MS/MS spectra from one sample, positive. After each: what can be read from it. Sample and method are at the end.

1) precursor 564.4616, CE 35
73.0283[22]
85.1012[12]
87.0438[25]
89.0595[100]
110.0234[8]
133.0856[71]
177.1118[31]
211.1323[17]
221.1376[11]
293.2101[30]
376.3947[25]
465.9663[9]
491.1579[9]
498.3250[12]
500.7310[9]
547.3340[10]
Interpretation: By mass alone: 110.0234 C5H4NO2+, 89.0595 C4H9O2+, 87.0438 C4H7O2+, 85.1012 C6H13+, 73.0283 C3H5O2+. Often a marker: 89.0595 (polyethylene glycol unit); isomers are possible. Formula: undetermined. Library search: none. The spectrum may be mixed. Retention 171 s.

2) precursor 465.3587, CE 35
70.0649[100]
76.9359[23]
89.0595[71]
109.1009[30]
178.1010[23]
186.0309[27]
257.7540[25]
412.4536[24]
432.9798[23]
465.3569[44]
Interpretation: By mass alone: 109.1009 C8H13+, 89.0595 C4H9O2+, 70.0649 C4H8N+. Often a marker: 89.0595 (polyethylene glycol unit), 70.0649 (proline immonium); isomers are possible. Formula: undetermined. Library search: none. Retention 174 s.

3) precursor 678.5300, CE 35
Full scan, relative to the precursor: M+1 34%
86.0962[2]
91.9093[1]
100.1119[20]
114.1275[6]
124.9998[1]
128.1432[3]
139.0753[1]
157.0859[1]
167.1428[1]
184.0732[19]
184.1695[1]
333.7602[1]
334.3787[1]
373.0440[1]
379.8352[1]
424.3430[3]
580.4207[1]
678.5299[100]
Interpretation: By mass alone: 128.1432 C8H18N+, 114.1275 C7H16N+, 100.1119 C6H14N+, 86.0962 C5H12N+. Formula: undetermined. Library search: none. Retention 176 s.

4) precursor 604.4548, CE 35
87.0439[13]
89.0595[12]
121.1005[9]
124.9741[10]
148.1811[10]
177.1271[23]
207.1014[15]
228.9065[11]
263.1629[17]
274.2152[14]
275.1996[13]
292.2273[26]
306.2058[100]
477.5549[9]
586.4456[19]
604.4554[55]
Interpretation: Candidate ion formulas, none certain: C36H62NO6+, score 0.87. Top candidate: [M+H]+ of C36H61NO6. Assuming C36H62NO6+: main product ions: 586.4456 C36H60NO5+, 306.2058 C18H28NO3+, 292.2273 C18H30NO2+, 275.1996 C18H27O2+, 274.2152 C18H28NO+, 263.1629 C16H23O3+, 207.1014 C12H15O3+, 177.1271 C12H17O+, 121.1005 C9H13+, 87.0439 C4H7O2+. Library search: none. Retention 152 s.

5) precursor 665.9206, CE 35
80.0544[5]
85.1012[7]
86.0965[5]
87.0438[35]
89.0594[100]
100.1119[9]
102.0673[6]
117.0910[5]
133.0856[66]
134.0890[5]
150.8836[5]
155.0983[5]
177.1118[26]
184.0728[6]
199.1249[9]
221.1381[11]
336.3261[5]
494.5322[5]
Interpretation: By mass alone: 117.0910 C6H13O2+, 100.1119 C6H14N+, 89.0594 C4H9O2+, 87.0438 C4H7O2+, 86.0965 C5H12N+, 85.1012 C6H13+. Often a marker: 89.0594 (polyethylene glycol unit); isomers are possible. Formula: undetermined. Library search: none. The spectrum may be mixed. Retention 176 s.

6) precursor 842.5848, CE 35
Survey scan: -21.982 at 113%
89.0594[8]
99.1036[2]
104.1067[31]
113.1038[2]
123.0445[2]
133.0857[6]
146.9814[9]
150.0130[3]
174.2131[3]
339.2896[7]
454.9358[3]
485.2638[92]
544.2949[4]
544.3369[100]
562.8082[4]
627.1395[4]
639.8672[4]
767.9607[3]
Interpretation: By mass alone: 104.1067 C5H14NO+, 89.0594 C4H9O2+. Often a marker: 104.1067 (choline); isomers are possible. Formula: undetermined. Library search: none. Retention 147 s.

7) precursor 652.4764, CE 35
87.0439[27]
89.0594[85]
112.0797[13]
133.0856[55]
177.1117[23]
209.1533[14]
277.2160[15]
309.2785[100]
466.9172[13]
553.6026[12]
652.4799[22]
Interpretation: Candidate ion formulas, none certain: C37H66NO8+, score 0.57. Top candidate: [M+H]+ of C37H65NO8. Assuming C37H66NO8+: fragment formulas: 309.2785 C20H37O2+, 277.2160 C18H29O2+, 209.1533 C13H21O2+, 87.0439 C4H7O2+. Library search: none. Retention 175 s.

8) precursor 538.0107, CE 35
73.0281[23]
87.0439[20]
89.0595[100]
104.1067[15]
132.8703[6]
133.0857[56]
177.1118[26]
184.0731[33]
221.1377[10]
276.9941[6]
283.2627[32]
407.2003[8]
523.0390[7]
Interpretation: By mass alone: 104.1067 C5H14NO+, 89.0595 C4H9O2+, 87.0439 C4H7O2+, 73.0281 C3H5O2+. Often a marker: 89.0595 (polyethylene glycol unit); isomers are possible. Formula: undetermined. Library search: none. Retention 179 s.

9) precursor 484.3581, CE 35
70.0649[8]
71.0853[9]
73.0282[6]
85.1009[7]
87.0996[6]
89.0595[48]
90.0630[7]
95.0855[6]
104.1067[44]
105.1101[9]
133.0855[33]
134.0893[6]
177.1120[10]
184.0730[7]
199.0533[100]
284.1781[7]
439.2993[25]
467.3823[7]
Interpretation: By mass alone: 104.1067 C5H14NO+, 95.0855 C7H11+, 89.0595 C4H9O2+, 85.1009 C6H13+, 73.0282 C3H5O2+, 71.0853 C5H11+, 70.0649 C4H8N+. Often a marker: 104.1067 (choline), 89.0595 (polyethylene glycol unit); isomers are possible. Formula: undetermined. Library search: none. The spectrum may be mixed. Retention 159 s.

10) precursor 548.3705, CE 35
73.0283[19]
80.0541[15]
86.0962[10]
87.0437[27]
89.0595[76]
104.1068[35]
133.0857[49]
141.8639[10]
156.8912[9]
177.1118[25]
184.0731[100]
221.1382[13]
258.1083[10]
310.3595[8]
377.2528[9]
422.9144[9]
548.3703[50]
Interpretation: C28H55NO7P+; most likely C28H54NO7P as [M+H]+. No structure assigned. Class: Glycerophospholipids. (p = 0.80) The spectrum may be mixed. Retention 152 s.
Fragment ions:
548.3703: C28H55NO7P+ precursor
184.0731: C5H15NO4P+
104.1068: C5H14NO+
87.0437: C4H7O2+
86.0962: C5H12N+
73.0283: C3H5O2+

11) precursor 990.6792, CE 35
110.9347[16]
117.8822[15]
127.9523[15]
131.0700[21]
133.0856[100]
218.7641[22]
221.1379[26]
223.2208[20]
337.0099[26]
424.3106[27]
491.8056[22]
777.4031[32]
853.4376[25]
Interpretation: By mass alone: 131.0700 C6H11O3+. Formula: undetermined. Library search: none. The spectrum may be mixed. Retention 156 s.

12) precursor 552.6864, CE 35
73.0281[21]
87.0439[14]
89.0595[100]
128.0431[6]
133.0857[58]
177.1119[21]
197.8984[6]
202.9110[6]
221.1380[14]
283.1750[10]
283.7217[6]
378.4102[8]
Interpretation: By mass alone: 89.0595 C4H9O2+, 87.0439 C4H7O2+, 73.0281 C3H5O2+. Often a marker: 89.0595 (polyethylene glycol unit); isomers are possible. Formula: undetermined. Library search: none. The spectrum may be mixed. Retention 178 s.

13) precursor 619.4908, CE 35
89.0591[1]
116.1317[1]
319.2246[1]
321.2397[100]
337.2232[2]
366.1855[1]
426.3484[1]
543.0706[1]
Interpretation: Ion formula probably C36H68NaO6+. This scan alone may not settle the call. (p = 0.75) The spectrum may be mixed. Retention 146 s.
Fragment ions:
321.2397: C18H34NaO3+

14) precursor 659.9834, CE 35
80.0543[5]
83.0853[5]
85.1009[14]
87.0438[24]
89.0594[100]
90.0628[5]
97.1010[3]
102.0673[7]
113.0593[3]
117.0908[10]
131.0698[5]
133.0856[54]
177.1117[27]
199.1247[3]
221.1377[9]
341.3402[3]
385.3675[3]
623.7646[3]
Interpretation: By mass alone: 117.0908 C6H13O2+, 89.0594 C4H9O2+, 87.0438 C4H7O2+, 85.1009 C6H13+, 83.0853 C6H11+. Often a marker: 89.0594 (polyethylene glycol unit); isomers are possible. Formula: undetermined. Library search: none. The spectrum may be mixed. Retention 181 s.

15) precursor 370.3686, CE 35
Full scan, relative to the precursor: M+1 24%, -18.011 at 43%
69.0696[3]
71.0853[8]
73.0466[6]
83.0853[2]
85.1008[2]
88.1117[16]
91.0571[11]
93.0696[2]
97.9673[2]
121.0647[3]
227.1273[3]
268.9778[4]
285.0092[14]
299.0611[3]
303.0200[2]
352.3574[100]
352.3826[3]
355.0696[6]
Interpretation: Ion formula probably C23H48NO2+. (p = 0.79). Retention 157 s.
Fragment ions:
352.3574: C23H46NO+ (H2O lost)
88.1117: C5H14N+
71.0853: C5H11+

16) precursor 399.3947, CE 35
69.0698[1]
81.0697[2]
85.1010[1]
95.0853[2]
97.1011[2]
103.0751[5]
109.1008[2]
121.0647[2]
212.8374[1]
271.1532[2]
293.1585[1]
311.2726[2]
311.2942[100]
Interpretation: Ion formula probably C24H51N2O2+. This ion alone may not settle the call. (p = 0.85). Retention 171 s.
Fragment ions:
311.2942: C20H39O2+ (C4H12N2 lost)
103.0751: C5H11O2+

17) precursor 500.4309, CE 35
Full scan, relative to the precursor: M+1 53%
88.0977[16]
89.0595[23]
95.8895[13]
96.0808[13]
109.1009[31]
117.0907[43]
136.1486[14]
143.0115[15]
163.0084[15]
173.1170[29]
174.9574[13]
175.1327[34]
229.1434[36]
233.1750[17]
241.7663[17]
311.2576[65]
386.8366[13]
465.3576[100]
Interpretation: Ion formula probably C29H58NO5+. This scan alone may not settle the call. (p = 0.74). Retention 179 s.
Fragment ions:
311.2576: C19H35O3+ (C10H23NO2 lost)
233.1750: C12H25O4+
229.1434: C12H21O4+
175.1327: C9H19O3+
173.1170: C9H17O3+
117.0907: C6H13O2+
109.1009: C8H13+

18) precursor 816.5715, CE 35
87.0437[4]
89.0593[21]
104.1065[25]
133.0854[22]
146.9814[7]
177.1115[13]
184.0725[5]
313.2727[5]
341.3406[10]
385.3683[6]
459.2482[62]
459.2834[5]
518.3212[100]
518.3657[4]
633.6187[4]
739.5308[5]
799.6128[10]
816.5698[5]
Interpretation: By mass alone: 104.1065 C5H14NO+, 89.0593 C4H9O2+. Often a marker: 104.1065 (choline), 89.0593 (polyethylene glycol unit); isomers are possible. Formula: undetermined. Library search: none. The spectrum may be mixed. Retention 149 s.

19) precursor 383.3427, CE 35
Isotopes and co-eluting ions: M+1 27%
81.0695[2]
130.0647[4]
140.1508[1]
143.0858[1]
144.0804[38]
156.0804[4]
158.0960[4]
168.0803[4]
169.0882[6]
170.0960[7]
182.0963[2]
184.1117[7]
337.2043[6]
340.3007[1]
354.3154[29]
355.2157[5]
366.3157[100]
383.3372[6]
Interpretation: C26H43N2+; most likely C26H42N2 as [M+H]+. No structure assigned. (p = 0.77). Retention 155 s.
Chance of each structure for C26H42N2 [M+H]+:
1-pentadecyl-2,3,4,9-tetrahydro-1H-pyrido[3,4-b]indole, CCCCCCCCCCCCCCCC1NCCc2c1[nH]c1ccccc21 (0.50)
other (0.50)
Fragment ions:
383.3372: C26H43N2+ precursor
366.3157: C26H40N+ (NH3 lost)
354.3154: C25H40N+ (CH3N lost)
184.1117: C13H14N+ (C13H29N lost)
170.0960: C12H12N+
158.0960: C11H12N+
156.0804: C11H10N+
144.0804: C10H10N+

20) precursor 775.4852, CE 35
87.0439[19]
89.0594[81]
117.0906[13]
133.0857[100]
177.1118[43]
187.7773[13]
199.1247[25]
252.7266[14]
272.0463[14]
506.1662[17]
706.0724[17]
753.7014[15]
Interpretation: By mass alone: 117.0906 C6H13O2+, 89.0594 C4H9O2+, 87.0439 C4H7O2+. Often a marker: 89.0594 (polyethylene glycol unit); isomers are possible. Formula: undetermined. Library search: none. Retention 177 s.

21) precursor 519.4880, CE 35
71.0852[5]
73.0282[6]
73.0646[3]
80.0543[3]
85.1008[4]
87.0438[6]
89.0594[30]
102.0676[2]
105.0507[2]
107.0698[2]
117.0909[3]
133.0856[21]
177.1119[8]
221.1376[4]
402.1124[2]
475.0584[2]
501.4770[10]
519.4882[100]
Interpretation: Losses from the precursor: H2O to 501.4770. By mass alone: 117.0909 C6H13O2+, 107.0698 C4H11O3+, 89.0594 C4H9O2+, 87.0438 C4H7O2+, 85.1008 C6H13+, 73.0646 C4H9O+, 73.0282 C3H5O2+, 71.0852 C5H11+. Often a marker: 89.0594 (polyethylene glycol unit); isomers are possible. Formula: undetermined. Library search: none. The spectrum may be mixed. Retention 179 s.

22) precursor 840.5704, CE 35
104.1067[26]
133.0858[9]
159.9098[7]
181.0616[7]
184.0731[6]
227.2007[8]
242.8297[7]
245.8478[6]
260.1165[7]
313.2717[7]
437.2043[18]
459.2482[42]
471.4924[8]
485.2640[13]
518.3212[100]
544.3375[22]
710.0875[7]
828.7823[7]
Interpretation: By mass alone: 104.1067 C5H14NO+. Often a marker: 104.1067 (choline); isomers are possible. Formula: undetermined. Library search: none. Retention 147 s.

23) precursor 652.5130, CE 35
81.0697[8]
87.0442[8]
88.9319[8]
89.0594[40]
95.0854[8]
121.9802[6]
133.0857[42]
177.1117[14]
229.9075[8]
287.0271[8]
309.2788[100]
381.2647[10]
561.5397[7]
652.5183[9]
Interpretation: By mass alone: 95.0854 C7H11+, 89.0594 C4H9O2+, 87.0442 C4H7O2+, 81.0697 C6H9+. Often a marker: 89.0594 (polyethylene glycol unit); isomers are possible. Formula: undetermined. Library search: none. Retention 174 s.

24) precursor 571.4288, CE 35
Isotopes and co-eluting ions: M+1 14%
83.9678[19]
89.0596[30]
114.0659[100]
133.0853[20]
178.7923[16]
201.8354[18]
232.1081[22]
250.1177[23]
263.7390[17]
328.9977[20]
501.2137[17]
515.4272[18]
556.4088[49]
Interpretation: By mass alone: 114.0659 C4H8N3O+, 89.0596 C4H9O2+. Often a marker: 89.0596 (polyethylene glycol unit); isomers are possible. Formula: undetermined. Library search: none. Retention 181 s.

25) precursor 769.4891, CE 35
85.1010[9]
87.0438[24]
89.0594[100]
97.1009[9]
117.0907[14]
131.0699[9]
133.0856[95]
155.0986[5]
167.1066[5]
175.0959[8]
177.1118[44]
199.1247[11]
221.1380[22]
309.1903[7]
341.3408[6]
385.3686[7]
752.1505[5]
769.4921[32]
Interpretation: By mass alone: 167.1066 C10H15O2+, 131.0699 C6H11O3+, 117.0907 C6H13O2+, 97.1009 C7H13+, 89.0594 C4H9O2+, 87.0438 C4H7O2+, 85.1010 C6H13+. Often a marker: 89.0594 (polyethylene glycol unit); isomers are possible. Formula: undetermined. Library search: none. Retention 152 s.

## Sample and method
Acquired on: Obitrap ID-X Tribrid
Run type: pooled QC
Method: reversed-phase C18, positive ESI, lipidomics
Sample: material: Bone
Project: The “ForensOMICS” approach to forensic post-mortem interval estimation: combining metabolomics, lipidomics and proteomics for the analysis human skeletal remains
